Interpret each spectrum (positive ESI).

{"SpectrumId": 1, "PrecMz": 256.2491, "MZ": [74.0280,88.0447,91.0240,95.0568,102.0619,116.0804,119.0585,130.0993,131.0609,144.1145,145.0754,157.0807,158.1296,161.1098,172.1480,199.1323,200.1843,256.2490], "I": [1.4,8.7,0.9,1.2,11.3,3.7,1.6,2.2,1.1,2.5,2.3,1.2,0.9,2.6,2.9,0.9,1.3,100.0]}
No annotation. RT 241 s.

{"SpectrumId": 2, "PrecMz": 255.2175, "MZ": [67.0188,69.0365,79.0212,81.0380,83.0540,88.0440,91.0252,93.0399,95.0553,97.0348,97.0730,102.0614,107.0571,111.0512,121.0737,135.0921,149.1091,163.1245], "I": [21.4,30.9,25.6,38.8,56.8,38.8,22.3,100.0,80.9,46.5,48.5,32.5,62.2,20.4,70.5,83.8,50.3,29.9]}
Not annotated. RT 247 s.

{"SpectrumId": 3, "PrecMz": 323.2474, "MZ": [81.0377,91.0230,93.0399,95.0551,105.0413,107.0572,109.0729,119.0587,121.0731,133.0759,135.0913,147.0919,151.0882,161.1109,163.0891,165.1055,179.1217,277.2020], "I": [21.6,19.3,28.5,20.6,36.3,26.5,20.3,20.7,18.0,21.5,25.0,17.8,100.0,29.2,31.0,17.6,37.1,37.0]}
Small ions: 147.0919 C9H11N2+, 135.0913 C8H11N2+, 133.0759 C8H9N2+. RT 261 s.

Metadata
Organism: Moorena bouillonii
Acquired on: impact HD
Run details: shrimp association: shrimp; extract: dichloromethane-methanol (2:1); setting: Papua New Guinea; material: cyanobacterial biomass; latitude and longitude as deposited: 10.55 S, 151.04 E
Study: Moorena bouillonii extracts
MassIVE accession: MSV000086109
